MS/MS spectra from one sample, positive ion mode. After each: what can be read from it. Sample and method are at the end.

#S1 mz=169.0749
[45.0336, 5.6] [55.0542, 2.9] [56.0498, 2.5] [56.9645, 7.0] [71.9515, 2.3] [84.9585, 4.4] [89.0388, 4.8] [C7H5+ (C4H4N2 lost)] [91.0553, 2.4] [97.0082, 2.2] [115.0542, 100.0] [C9H7+ (C2H2N2 lost)] [116.0572, 10.4] [138.9912, 3.5] [140.0495, 3.5] [141.0567, 7.9] [142.0652, 13.1] [C10H8N+ (HCN lost)] [169.0759, 45.5] [precursor]
Interpretation: [M+H]+ of C11H8N2; best candidate, uncertain: Norharman, c1ccc2c(c1)[nH]c1cnccc12. Retention time: 323 s.
Ranked candidates for C11H8N2 [M+H]+: 57% Norharman, c1ccc2c(c1)[nH]c1cnccc12 | 5% 5-Carboline, c1ccc2c(c1)[nH]c1ccncc12 | 38% not listed

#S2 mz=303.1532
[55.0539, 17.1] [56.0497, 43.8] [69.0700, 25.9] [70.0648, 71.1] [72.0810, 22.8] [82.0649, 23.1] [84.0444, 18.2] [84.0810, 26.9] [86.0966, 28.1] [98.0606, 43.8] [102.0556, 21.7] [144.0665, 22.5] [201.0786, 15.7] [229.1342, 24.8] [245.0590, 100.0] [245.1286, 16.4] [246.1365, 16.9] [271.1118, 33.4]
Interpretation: Fragments with one fitting formula: 102.0556 C4H8NO2+, 98.0606 C5H8NO+, 86.0966 C5H12N+, 84.0810 C5H10N+, 84.0444 C4H6NO+, 82.0649 C5H8N+, 72.0810 C4H10N+, 70.0648 C4H8N+, 69.0700 C5H9+, 56.0497 C3H6N+, 55.0539 C4H7+. Possible markers: 86.0966 (leucine or isoleucine immonium), 84.0810 (lysine or pipecolate immonium), 84.0444 (glutamate or glutamine fragment). Retention time: 324 s.

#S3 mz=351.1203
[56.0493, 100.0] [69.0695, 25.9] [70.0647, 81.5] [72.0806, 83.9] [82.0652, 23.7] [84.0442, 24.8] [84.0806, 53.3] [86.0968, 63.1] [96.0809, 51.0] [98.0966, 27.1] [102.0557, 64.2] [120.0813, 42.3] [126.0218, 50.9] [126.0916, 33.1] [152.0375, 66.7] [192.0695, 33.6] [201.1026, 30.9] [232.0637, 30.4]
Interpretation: Formula candidates: C13H23N2O7S+, score 0.10. Fragments with one fitting formula: 126.0916 C7H12NO+, 120.0813 C8H10N+, 102.0557 C4H8NO2+, 98.0966 C6H12N+, 96.0809 C6H10N+, 86.0968 C5H12N+, 84.0806 C5H10N+, 84.0442 C4H6NO+, 82.0652 C5H8N+, 72.0806 C4H10N+, 70.0647 C4H8N+, 69.0695 C5H9+, 56.0493 C3H6N+. Possible markers: 120.0813 (phenylalanine immonium), 86.0968 (leucine or isoleucine immonium), 84.0806 (lysine or pipecolate immonium). Retention time: 327 s.

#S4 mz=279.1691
[69.0697, 32.8] [C5H9+] [70.0652, 4.7] [C4H8N+] [72.0806, 2.9] [86.0964, 100.0] [C5H12N+] [87.1001, 5.3] [98.0967, 10.4] [C6H12N+] [120.0809, 12.5] [C8H10N+] [149.0714, 2.2] [167.0819, 5.0] [C8H11N2O2+] [201.0469, 2.1] [219.0577, 2.8] [250.1555, 4.8]
Interpretation: Likely H-Ile-Phe, CCC(C)C(N)C(=O)NC(Cc1ccccc1)C(=O)O or a close isomer (C15H22N2O3, [M+H]+). Class: Carboxylic acids and derivatives. Retention time: 332 s.
Ranked candidates for C15H22N2O3 [M+H]+: 72% H-Ile-Phe, CCC(C)C(N)C(=O)NC(Cc1ccccc1)C(=O)O | 28% not listed

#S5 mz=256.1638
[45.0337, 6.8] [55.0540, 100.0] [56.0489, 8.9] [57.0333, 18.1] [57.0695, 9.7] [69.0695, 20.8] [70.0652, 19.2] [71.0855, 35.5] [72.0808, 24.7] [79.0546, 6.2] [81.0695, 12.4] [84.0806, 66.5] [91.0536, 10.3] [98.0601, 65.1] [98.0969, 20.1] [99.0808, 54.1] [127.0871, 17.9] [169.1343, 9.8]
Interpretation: Formula candidates: C12H22N3O3+, score 0.72. The first would be C12H21N3O3 as [M+H]+. Under C12H22N3O3+: peaks explained: 169.1343 C9H17N2O+, 127.0871 C6H11N2O+, 99.0808 C6H11O+, 98.0969 C6H12N+, 98.0601 C5H8NO+, 91.0536 C7H7+, 84.0806 C5H10N+, 81.0695 C6H9+, 79.0546 C6H7+, 72.0808 C4H10N+, 71.0855 C5H11+, 70.0652 C4H8N+, 69.0695 C5H9+, 57.0695 C4H9+, 57.0333 C3H5O+, 56.0489 C3H6N+, 55.0540 C4H7+, 45.0337 C2H5O+. Retention time: 334 s.

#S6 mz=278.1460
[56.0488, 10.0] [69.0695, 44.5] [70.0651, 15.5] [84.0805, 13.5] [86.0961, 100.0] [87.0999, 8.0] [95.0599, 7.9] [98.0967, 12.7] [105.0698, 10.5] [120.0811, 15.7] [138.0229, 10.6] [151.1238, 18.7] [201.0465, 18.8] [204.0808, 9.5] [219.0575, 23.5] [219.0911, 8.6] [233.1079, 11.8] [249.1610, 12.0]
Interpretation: Fragments with one fitting formula: 151.1238 C9H15N2+, 120.0811 C8H10N+, 105.0698 C8H9+, 98.0967 C6H12N+, 95.0599 C5H7N2+, 86.0961 C5H12N+, 84.0805 C5H10N+, 70.0651 C4H8N+, 69.0695 C5H9+, 56.0488 C3H6N+. Possible markers: 120.0811 (phenylalanine immonium), 86.0961 (leucine or isoleucine immonium), 70.0651 (proline immonium). Retention time: 335 s.

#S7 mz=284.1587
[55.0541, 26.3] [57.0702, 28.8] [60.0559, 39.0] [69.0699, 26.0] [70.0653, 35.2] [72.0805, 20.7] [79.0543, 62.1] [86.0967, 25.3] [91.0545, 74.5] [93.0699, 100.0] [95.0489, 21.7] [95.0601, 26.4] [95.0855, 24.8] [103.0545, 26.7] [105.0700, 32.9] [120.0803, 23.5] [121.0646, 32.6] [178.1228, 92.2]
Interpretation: Formula candidates: C13H22N3O4+, score 0.62. The first would be C13H21N3O4 as [M+H]+. Under C13H22N3O4+: fragments: 178.1228 C11H16NO+, 121.0646 C8H9O+, 120.0803 C8H10N+, 105.0700 C8H9+, 103.0545 C8H7+, 95.0855 C7H11+, 95.0601 C5H7N2+, 95.0489 C6H7O+, 93.0699 C7H9+, 91.0545 C7H7+, 86.0967 C5H12N+, 79.0543 C6H7+, 72.0805 C4H10N+, 70.0653 C4H8N+, 69.0699 C5H9+, 57.0702 C4H9+, 55.0541 C4H7+. Retention time: 340 s.

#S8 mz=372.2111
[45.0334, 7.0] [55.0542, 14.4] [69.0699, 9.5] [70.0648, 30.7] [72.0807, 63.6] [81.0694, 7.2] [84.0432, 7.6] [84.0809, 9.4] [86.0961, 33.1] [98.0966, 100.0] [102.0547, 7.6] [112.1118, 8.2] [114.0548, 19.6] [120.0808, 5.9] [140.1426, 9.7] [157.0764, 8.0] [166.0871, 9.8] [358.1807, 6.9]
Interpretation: Formula candidates: C17H30N3O6+, score 0.38. Fragments with one fitting formula: 166.0871 C9H12NO2+, 140.1426 C9H18N+, 120.0808 C8H10N+, 114.0548 C5H8NO2+, 112.1118 C7H14N+, 102.0547 C4H8NO2+, 98.0966 C6H12N+, 86.0961 C5H12N+, 84.0809 C5H10N+, 81.0694 C6H9+, 72.0807 C4H10N+, 70.0648 C4H8N+, 69.0699 C5H9+, 55.0542 C4H7+, 45.0334 C2H5O+. Possible markers: 86.0961 (leucine or isoleucine immonium), 70.0648 (proline immonium). Retention time: 345 s.

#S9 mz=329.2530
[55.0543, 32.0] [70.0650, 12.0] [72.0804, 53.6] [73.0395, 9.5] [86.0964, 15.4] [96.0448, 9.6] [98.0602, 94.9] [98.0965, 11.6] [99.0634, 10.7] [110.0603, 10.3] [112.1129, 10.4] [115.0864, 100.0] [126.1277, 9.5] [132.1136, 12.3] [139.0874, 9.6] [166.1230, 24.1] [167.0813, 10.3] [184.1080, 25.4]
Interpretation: Formula candidates: C16H33N4O3+, score 0.44. Fragments with one fitting formula: 132.1136 C5H14N3O+, 126.1277 C8H16N+, 115.0864 C5H11N2O+, 112.1129 C7H14N+, 110.0603 C6H8NO+, 98.0965 C6H12N+, 96.0448 C5H6NO+, 86.0964 C5H12N+, 73.0395 C2H5N2O+, 72.0804 C4H10N+, 70.0650 C4H8N+, 55.0543 C4H7+. Possible markers: 86.0964 (leucine or isoleucine immonium). Retention time: 347 s.

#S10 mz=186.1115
[55.0540, 38.5] [C4H7+] [55.9345, 16.0] [56.0498, 20.2] [C3H6N+] [56.9422, 16.7] [56.9648, 27.1] [57.0331, 10.9] [C3H5O+] [57.9349, 14.6] [58.0651, 24.2] [C3H8N+] [59.0489, 10.6] [C3H7O+] [67.0414, 13.6] [67.0540, 16.1] [C5H7+] [68.0489, 12.5] [C4H6N+] [70.0650, 100.0] [C4H8N+] [71.0489, 43.6] [C4H7O+] [81.0705, 13.5] [C6H9+] [82.0651, 23.0] [C5H8N+] [108.9587, 17.5] [126.9692, 19.2]
Interpretation: C9H16NO3+; most likely C9H15NO3 as [M+H]+. No structure assigned. Retention time: 352 s.

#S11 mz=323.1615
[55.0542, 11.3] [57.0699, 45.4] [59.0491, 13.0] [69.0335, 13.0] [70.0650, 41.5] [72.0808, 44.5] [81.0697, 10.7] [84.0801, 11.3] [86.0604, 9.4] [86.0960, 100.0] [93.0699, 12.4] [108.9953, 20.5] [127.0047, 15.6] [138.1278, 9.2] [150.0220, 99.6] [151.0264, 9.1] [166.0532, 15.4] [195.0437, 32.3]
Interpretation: Formula candidates: C13H27N2O5S+, score 0.23. Fragments with one fitting formula: 138.1278 C9H16N+, 93.0699 C7H9+, 86.0960 C5H12N+, 86.0604 C4H8NO+, 84.0801 C5H10N+, 81.0697 C6H9+, 72.0808 C4H10N+, 70.0650 C4H8N+, 59.0491 C3H7O+, 57.0699 C4H9+, 55.0542 C4H7+. Possible markers: 86.0960 (leucine or isoleucine immonium), 70.0650 (proline immonium). Retention time: 353 s.

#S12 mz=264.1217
[53.0388, 8.6] [C4H5+] [55.0543, 10.4] [C4H7+] [69.0697, 8.8] [C5H9+] [77.0383, 10.2] [C6H5+] [79.0535, 31.9] [C6H7+] [91.0545, 64.2] [C7H7+] [94.0403, 9.0] [103.0543, 15.5] [C8H7+] [104.0499, 8.3] [C7H6N+] [105.0337, 56.7] [C7H5O+] [106.0650, 37.1] [C7H8N+] [107.0493, 8.4] [C7H7O+] [115.0542, 9.1] [C9H7+] [131.0494, 30.2] [C9H7O+] [134.0600, 30.1] [C8H8NO+] [135.0677, 43.3] [C8H9NO+•] [137.0457, 100.0] [142.0789, 7.8]
Interpretation: Tentative composition C14H18NO4+. Retention time: 355 s.

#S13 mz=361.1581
[56.0494, 27.1] [C3H6N+] [69.0697, 9.3] [C5H9+] [74.0598, 8.2] [C3H8NO+] [84.0439, 7.9] [C4H6NO+] [86.0964, 17.0] [C5H12N+] [96.0444, 8.8] [C5H6NO+] [100.0393, 12.1] [C4H6NO2+] [101.0241, 5.9] [C4H5O3+] [102.0549, 12.4] [C4H8NO2+] [110.0600, 15.5] [C6H8NO+] [138.0548, 100.0] [C7H8NO2+] [139.0584, 7.1] [140.0703, 15.4] [C7H10NO2+] [156.0655, 53.4] [C7H10NO3+] [166.0496, 20.7] [C8H8NO3+] [184.0603, 19.0] [C8H10NO4+] [202.0711, 30.6] [C8H12NO5+] [233.0926, 5.8] [C12H13N2O3+]
Interpretation: Tentative composition C15H25N2O8+. Retention time: 357 s.

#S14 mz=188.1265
[55.0175, 8.6] [C3H3O+] [55.0544, 54.9] [C4H7+] [55.9343, 21.2] [56.0580, 7.0] [56.9651, 9.1] [57.0700, 13.1] [C4H9+] [62.9289, 34.5] [70.0656, 15.9] [C4H8N+] [72.0439, 6.2] [C3H6NO+] [72.0807, 100.0] [C4H10N+] [72.9380, 7.3] [84.0793, 5.8] [91.0541, 13.6] [C7H7+ (C2H11NO3 lost)] [108.9586, 13.5] [116.0505, 7.2] [118.9678, 6.2] [121.9652, 9.8] [126.9685, 19.4]
Interpretation: C9H18NO3+; most likely C9H17NO3 as [M+H]+. No structure assigned. Retention time: 358 s.

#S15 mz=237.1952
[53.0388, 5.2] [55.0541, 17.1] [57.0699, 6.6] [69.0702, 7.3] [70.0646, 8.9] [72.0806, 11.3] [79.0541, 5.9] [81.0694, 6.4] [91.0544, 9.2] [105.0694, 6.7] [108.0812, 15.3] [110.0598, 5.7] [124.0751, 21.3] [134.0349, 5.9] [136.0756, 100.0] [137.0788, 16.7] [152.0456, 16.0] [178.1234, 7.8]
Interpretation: Formula candidates: C14H25N2O+, score 0.27. Fragments with one fitting formula: 108.0812 C7H10N+, 105.0694 C8H9+, 91.0544 C7H7+, 81.0694 C6H9+, 79.0541 C6H7+, 72.0806 C4H10N+, 70.0646 C4H8N+, 69.0702 C5H9+, 57.0699 C4H9+, 55.0541 C4H7+, 53.0388 C4H5+. Retention time: 367 s.

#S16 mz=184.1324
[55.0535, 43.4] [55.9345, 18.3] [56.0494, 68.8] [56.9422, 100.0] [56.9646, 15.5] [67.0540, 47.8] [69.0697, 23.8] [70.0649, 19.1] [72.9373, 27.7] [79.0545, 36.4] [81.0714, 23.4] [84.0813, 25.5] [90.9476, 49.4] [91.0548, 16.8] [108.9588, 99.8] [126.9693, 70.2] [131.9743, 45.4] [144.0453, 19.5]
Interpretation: Tentative composition C10H18NO2+. Some main peaks are unassigned, so the spectrum may be mixed. Retention time: 368 s.

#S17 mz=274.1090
[55.0544, 26.6] [C4H7+] [57.0696, 15.0] [C4H9+] [67.0543, 21.6] [C5H7+] [79.0538, 37.9] [C6H7+] [81.0699, 24.2] [C6H9+] [91.0537, 20.9] [C7H7+] [94.0649, 21.4] [C6H8N+] [106.0655, 25.6] [C7H8N+] [108.0805, 20.8] [C7H10N+] [109.0645, 20.8] [C7H9O+] [120.0810, 25.2] [C8H10N+] [122.0600, 45.7] [C7H8NO+] [122.0964, 23.2] [C8H12N+] [134.0594, 39.2] [C8H8NO+] [136.0754, 72.3] [C8H10NO+] [148.0757, 24.3] [C9H10NO+] [149.0832, 32.7] [C9H11NO+•] [150.0909, 100.0] [C9H12NO+]
Interpretation: C12H20NO4S+; most likely C12H19NO4S as [M+H]+. No structure assigned. Retention time: 373 s.

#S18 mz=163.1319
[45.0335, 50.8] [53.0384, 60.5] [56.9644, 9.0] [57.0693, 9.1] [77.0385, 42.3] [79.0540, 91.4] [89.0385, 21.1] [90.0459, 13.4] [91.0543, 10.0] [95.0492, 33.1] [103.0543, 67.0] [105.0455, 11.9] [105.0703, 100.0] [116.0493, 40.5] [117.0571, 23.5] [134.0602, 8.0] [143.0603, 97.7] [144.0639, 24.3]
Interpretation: C8H19O3+; most likely C8H18O3 as [M+H]+. No structure assigned. Some main peaks are unassigned, so the spectrum may be mixed. Retention time: 380 s.

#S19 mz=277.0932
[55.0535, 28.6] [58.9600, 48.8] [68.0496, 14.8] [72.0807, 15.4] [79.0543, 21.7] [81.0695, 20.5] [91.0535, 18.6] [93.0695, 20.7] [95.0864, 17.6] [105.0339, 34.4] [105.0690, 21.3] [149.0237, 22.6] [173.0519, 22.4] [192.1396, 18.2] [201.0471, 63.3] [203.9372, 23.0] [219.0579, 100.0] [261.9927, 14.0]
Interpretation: Fragments with one fitting formula: 93.0695 C7H9+, 91.0535 C7H7+, 81.0695 C6H9+, 79.0543 C6H7+, 72.0807 C4H10N+, 68.0496 C4H6N+, 55.0535 C4H7+. Possible markers: 91.0535 (benzyl or tropylium). Retention time: 384 s.

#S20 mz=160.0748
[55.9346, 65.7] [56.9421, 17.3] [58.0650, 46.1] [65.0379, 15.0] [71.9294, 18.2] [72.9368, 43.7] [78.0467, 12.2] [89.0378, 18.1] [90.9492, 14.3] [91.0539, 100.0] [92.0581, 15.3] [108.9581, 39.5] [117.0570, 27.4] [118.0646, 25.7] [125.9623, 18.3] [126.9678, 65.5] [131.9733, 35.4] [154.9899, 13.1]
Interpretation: C10H10NO+; most likely C10H9NO as [M+H]+. No structure assigned. Some main peaks are unassigned, so the spectrum may be mixed. Retention time: 391 s.

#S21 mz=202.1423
[55.0541, 10.1] [C4H7+] [55.9341, 14.8] [57.0699, 4.1] [C4H9+] [58.0655, 11.4] [C3H8N+] [67.0531, 3.9] [69.0694, 7.1] [C5H9+] [71.0487, 3.7] [72.9363, 5.5] [79.0543, 4.9] [C6H7+] [81.0700, 3.7] [86.0962, 100.0] [C5H12N+] [87.0992, 6.5] [108.9587, 5.6] [125.9609, 6.7] [126.9680, 5.5] [131.9751, 5.8] [149.9849, 4.3] [156.0804, 4.4]
Interpretation: C10H20NO3+; most likely C10H19NO3 as [M+H]+. No structure assigned. Retention time: 397 s.

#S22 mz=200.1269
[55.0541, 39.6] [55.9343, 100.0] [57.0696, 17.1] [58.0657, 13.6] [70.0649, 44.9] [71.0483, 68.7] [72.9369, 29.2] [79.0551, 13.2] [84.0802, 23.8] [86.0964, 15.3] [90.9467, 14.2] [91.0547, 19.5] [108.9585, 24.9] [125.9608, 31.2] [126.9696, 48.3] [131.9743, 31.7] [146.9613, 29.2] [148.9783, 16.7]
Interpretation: C10H18NO3+; most likely C10H17NO3 as [M+H]+. No structure assigned. Some main peaks are unassigned, so the spectrum may be mixed. Retention time: 401 s.

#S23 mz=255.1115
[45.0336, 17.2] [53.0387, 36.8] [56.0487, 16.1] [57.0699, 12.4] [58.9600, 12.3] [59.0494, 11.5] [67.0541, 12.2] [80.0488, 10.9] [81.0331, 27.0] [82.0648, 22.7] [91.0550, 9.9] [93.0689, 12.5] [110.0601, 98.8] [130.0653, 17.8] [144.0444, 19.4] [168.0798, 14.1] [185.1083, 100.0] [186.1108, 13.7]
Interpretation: Formula candidates: C15H15N2O2+, score 0.68. The first would be C15H14N2O2 as [M+H]+. Under C15H15N2O2+: peaks explained: 185.1083 C12H13N2+, 144.0444 C9H6NO+, 130.0653 C9H8N+, 110.0601 C6H8NO+, 91.0550 C7H7+, 82.0648 C5H8N+, 81.0331 C5H5O+, 80.0488 C5H6N+, 67.0541 C5H7+, 59.0494 C3H7O+, 57.0699 C4H9+, 56.0487 C3H6N+, 53.0387 C4H5+, 45.0336 C2H5O+. Retention time: 407 s.

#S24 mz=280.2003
[55.0543, 21.0] [C4H7+] [70.0652, 2.3] [81.0694, 3.5] [93.0701, 2.4] [98.0602, 7.0] [C5H8NO+] [108.0809, 3.3] [110.0600, 16.8] [C6H8NO+] [122.0600, 5.8] [C7H8NO+] [123.0678, 5.6] [124.0756, 5.7] [C7H10NO+] [136.0759, 100.0] [C8H10NO+] [137.0795, 8.8] [150.1274, 2.5] [164.1072, 3.5] [166.1226, 14.7] [C10H16NO+] [178.1230, 35.1] [C11H16NO+] [179.1262, 6.4] [220.1698, 5.5] [C14H22NO+ (CH4N2O lost)]
Interpretation: Tentative composition C15H26N3O2+. Retention time: 409 s.

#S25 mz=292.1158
[55.0542, 6.2] [C4H7+] [59.0486, 6.1] [C3H7O+] [67.0535, 7.1] [C5H7+] [70.0648, 17.2] [C4H8N+] [72.0809, 6.3] [C4H10N+] [79.0541, 19.9] [C6H7+] [81.0694, 6.8] [C6H9+] [91.0550, 8.1] [C7H7+] [103.0546, 8.1] [C8H7+] [104.0500, 6.8] [C7H6N+] [105.0701, 8.3] [C8H9+] [107.0497, 6.5] [C7H7O+] [115.9588, 6.4] [118.0649, 11.7] [C8H8N+] [131.0490, 100.0] [C9H7O+] [132.0524, 8.8] [151.9802, 9.6] [159.0445, 6.6] [C10H7O2+]
Interpretation: Tentative composition C15H18NO5+. Retention time: 412 s.

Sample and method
Species: Scopalina hapalia
Study design: Crude dichloromethane-methanol extracts of the marine sponge Scopalina hapalia were analysed by LC-MS/MS for molecular networking and compound isolation. The runs are fractions or extracts of one sponge specimen.
Material: marine sponge
Method: UHPLC-HRMS/MS positive mode
Extract: dichloromethane-methanol (1:1) crude extract
Title: Scopalina crude extracts
Tags: Marine sponge
MassIVE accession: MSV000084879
